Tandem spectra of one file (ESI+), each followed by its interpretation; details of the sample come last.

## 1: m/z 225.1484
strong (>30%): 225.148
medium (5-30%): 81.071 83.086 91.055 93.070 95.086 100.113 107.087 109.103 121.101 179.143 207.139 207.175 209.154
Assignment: The ion is C13H21O3+. Eluted at 254 s.

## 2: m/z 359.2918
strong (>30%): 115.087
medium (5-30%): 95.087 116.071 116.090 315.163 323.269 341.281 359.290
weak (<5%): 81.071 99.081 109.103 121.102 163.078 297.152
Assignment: [M+H]+ of C19H38N2O4; a weak lead is 3-hydroxytetradecanoyl ornithine, CCCCCCCCCCCC(O)CC(=O)NC(CCCN)C(=O)O or something close to it. Class: Carboxylic acids and derivatives. Eluted at 254 s.
Peaks: 115.087 C5H11N2O+ | 116.071 C5H10NO2+ | 323.269 C19H35N2O2+ (loss of 2 H2O) | 341.281 C19H37N2O3+ (loss of H2O) | 359.290 C19H39N2O4+ precursor
Structure candidates for C19H38N2O4 [M+H]+, most likely first: 3-hydroxytetradecanoyl ornithine, CCCCCCCCCCCC(O)CC(=O)NC(CCCN)C(=O)O: 70% | other: 30%

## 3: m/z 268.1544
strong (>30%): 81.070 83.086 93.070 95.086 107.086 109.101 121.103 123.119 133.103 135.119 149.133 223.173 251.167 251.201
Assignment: Ion formula probably C14H22NO4+. Eluted at 254 s.

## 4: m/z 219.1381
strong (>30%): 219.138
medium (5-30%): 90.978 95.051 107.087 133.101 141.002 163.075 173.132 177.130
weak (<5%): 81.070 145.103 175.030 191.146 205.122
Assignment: The ion is C14H19O2+. A better scan would help confirm this. Eluted at 255 s.

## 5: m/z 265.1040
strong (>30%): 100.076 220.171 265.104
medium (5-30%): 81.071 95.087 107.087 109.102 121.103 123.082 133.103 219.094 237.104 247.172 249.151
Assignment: Ion formula probably C12H18NaO5+. A better scan would help confirm this. Eluted at 255 s.

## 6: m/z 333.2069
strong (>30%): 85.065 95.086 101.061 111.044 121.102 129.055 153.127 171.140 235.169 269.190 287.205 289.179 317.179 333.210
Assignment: Tentative formulas, best first: C20H29O4+ (53% of fragment height). The first would be C20H28O4 as [M+H]+. Under C20H29O4+: main product ions: 269.190 C19H25O+, 235.169 C15H23O2+, 153.127 C10H17O+, 129.055 C6H9O3+, 111.044 C6H7O2+, 95.086 C7H11+, 85.065 C5H9O+. Eluted at 255 s.

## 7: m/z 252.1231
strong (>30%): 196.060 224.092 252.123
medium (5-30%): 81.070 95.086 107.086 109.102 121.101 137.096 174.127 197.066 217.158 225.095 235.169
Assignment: Ion C13H18NO4+, likely [M+H]+ of C13H17NO4; structure open. Class: Pyridines and derivatives. Eluted at 256 s.
Peaks: 81.070 C6H9+ | 95.086 C7H11+ | 107.086 C8H11+ | 109.102 C8H13+ | 137.096 C9H13O+ | 174.127 C12H16N+ (loss of CH2O4) | 196.060 C9H10NO4+ (loss of C4H8) | 224.092 C11H14NO4+ (loss of C2H4) | 252.123 C13H18NO4+ precursor
Structure candidates for C13H17NO4 [M+H]+, most likely first: CCOC(=O)c1cc(C(=O)OCC)c(C)nc1C: 48% | diethyl 2-ethylpyridine-3,5-dicarboxylate, CCOC(=O)c1cnc(CC)c(C(=O)OCC)c1: 7% | other: 45%

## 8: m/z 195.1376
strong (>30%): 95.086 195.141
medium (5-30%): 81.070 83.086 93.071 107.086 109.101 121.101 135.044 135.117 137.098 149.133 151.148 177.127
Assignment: Precursor loses H2O to 177.127, CO2 to 151.148, CH2O2 to 149.133, C2H4O2 to 135.117. Fragments with one fitting formula: 151.148 C11H19+, 149.133 C11H17+, 135.117 C10H15+, 109.101 C8H13+, 107.086 C8H11+, 95.086 C7H11+, 83.086 C6H11+, 81.070 C6H9+. Eluted at 256 s.

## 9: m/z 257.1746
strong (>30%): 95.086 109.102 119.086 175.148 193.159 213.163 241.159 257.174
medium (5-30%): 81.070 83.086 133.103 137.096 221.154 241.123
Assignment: A weak lead: FA 14:2;O2, C14H24O4, [M+H]+. Eluted at 258 s.
Peaks: 81.070 C6H9+ | 83.086 C6H11+ | 95.086 C7H11+ | 109.102 C8H13+ | 119.086 C9H11+ | 137.096 C9H13O+ | 175.148 C13H19+ (loss of CH6O4) | 193.159 C13H21O+ (loss of CH2O2 + H2O) | 221.154 C14H21O2+ (loss of 2 H2O) | 257.174 C14H25O4+ precursor

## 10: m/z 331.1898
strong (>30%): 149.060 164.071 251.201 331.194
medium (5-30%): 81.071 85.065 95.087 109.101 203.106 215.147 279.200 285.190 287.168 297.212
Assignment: Fragments with one fitting formula: 109.101 C8H13+, 85.065 C5H9O+. Eluted at 259 s.

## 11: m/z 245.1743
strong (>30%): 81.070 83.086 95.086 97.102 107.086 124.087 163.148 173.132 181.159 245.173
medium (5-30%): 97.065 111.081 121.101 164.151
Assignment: Precursor loses CH2O2 + H2O to 181.159. Fragments with one fitting formula: 124.087 C6H10N3+, 111.081 C7H11O+, 97.102 C7H13+, 97.065 C6H9O+, 95.086 C7H11+, 83.086 C6H11+, 81.070 C6H9+. Eluted at 259 s.

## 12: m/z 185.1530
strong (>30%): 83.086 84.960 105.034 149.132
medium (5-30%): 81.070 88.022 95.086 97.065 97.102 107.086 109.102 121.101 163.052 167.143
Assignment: The ion is C11H21O2+. Eluted at 261 s.

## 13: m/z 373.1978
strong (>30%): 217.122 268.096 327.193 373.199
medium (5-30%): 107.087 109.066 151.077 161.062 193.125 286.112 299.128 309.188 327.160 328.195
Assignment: Ion formula probably C20H30NaO5+. Eluted at 262 s.

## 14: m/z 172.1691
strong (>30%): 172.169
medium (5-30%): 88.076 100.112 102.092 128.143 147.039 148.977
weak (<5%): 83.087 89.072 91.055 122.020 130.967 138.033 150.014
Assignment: Ion C10H22NO+, likely [M+H]+ of C10H21NO; structure open. Eluted at 262 s.
Peaks: 88.076 C4H10NO+ (loss of C6H12) | 100.112 C6H14N+ (loss of C4H8O) | 102.092 C5H12NO+ (loss of C5H10) | 128.143 C8H18N+ (loss of C2H4O) | 172.169 C10H22NO+ precursor

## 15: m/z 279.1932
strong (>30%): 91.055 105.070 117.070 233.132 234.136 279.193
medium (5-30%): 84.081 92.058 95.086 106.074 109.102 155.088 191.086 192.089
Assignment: The ion is C20H24N+. The selected precursor is its M+1 isotope peak. Eluted at 263 s.

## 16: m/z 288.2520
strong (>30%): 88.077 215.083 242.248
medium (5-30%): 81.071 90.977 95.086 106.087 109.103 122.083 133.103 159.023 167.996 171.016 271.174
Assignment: Precursor loses CH2O2 to 242.248. Fragments with one fitting formula: 106.087 C4H12NO2+. Eluted at 263 s.

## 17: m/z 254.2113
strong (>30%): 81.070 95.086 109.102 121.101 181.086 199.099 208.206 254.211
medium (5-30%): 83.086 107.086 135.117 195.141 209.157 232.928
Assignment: The ion is C15H28NO2+. Eluted at 264 s.

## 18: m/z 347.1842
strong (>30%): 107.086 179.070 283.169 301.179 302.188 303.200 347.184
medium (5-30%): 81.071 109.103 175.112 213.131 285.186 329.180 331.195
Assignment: The ion is C20H27O5+. Eluted at 264 s.

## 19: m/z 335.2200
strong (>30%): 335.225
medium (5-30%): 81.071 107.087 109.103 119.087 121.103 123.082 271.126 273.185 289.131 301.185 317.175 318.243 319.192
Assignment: No confident match or formula. Eluted at 265 s.

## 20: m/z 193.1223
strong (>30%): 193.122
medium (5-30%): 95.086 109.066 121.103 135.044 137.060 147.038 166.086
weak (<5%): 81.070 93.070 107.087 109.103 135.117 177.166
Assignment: Ion C12H17O2+, likely [M+H]+ of C12H16O2; structure open. Eluted at 266 s.
Peaks: 81.070 C6H9+ | 93.070 C7H9+ | 95.086 C7H11+ (loss of C5H6O2) | 135.044 C8H7O2+ (loss of C4H10) | 135.117 C10H15+ (loss of C2H2O2) | 137.060 C8H9O2+ (loss of C4H8) | 193.122 C12H17O2+ precursor

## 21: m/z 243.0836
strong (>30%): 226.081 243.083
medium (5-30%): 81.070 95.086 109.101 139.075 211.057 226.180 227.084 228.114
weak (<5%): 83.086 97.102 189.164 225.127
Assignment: Tentative formulas, best first: C15H15OS+ (56% of fragment height); C9H16NaO6+ (63% of fragment height). Fragments with one fitting formula: 81.070 C6H9+. Eluted at 266 s.

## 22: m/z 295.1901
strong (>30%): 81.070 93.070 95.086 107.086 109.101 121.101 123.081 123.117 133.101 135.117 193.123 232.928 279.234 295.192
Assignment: The ion is C17H27O4+. Eluted at 267 s.
Peaks: 81.070 C6H9+ | 93.070 C7H9+ | 95.086 C7H11+ | 107.086 C8H11+ | 109.101 C8H13+ | 123.081 C8H11O+ | 123.117 C9H15+ | 133.101 C10H13+ | 135.117 C10H15+ | 193.123 C12H17O2+ | 295.192 C17H27O4+ precursor

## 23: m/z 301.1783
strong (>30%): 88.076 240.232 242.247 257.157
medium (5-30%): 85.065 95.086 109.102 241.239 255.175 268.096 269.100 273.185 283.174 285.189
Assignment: Precursor loses CO to 273.185, CH2O2 to 255.175. Fragments with one fitting formula: 109.102 C8H13+, 95.086 C7H11+, 88.076 C4H10NO+, 85.065 C5H9O+. Eluted at 267 s.

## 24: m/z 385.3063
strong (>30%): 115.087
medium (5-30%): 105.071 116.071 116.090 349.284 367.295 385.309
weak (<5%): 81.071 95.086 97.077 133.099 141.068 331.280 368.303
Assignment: Tentative formulas, best first: C21H41N2O4+ (49% of fragment height). The first would be C21H40N2O4 as [M+H]+. Under C21H41N2O4+: assigned ions: 367.295 C21H39N2O3+, 116.071 C5H10NO2+, 115.087 C5H11N2O+. Eluted at 267 s.

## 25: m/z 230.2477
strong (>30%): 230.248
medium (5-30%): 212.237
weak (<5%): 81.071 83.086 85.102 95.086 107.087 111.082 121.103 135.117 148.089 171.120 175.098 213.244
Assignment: Ion C14H32NO+, likely [M+H]+ of C14H31NO; structure open. Eluted at 268 s.

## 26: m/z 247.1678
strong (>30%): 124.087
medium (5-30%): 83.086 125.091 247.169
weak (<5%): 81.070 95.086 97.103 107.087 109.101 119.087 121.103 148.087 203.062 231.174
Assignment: The ion at 124.087 would be the monomer if this is a proton-bound dimer. Fragments with one fitting formula: 124.087 C6H10N3+, 83.086 C6H11+. Eluted at 270 s.

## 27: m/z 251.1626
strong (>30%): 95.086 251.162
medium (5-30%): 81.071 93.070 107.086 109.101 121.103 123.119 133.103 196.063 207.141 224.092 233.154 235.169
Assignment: The ion is C13H24NaO3+. This ion alone may not settle the call. Eluted at 271 s.

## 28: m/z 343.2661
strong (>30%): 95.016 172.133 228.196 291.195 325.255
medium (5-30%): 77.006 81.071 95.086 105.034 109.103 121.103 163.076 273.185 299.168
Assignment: Fragments with one fitting formula: 95.086 C7H11+, 81.071 C6H9+. Eluted at 274 s.

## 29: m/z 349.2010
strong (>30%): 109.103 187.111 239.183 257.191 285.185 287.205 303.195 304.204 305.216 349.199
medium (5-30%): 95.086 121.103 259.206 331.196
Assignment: Precursor loses CH2O2 + H2O to 285.185. Fragments with one fitting formula: 95.086 C7H11+. Eluted at 276 s.

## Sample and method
Acquired on: Orbitrap (Q-Exactive)
Study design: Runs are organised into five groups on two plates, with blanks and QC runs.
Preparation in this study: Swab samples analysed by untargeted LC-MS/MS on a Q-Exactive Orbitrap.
Run type: pooled QC
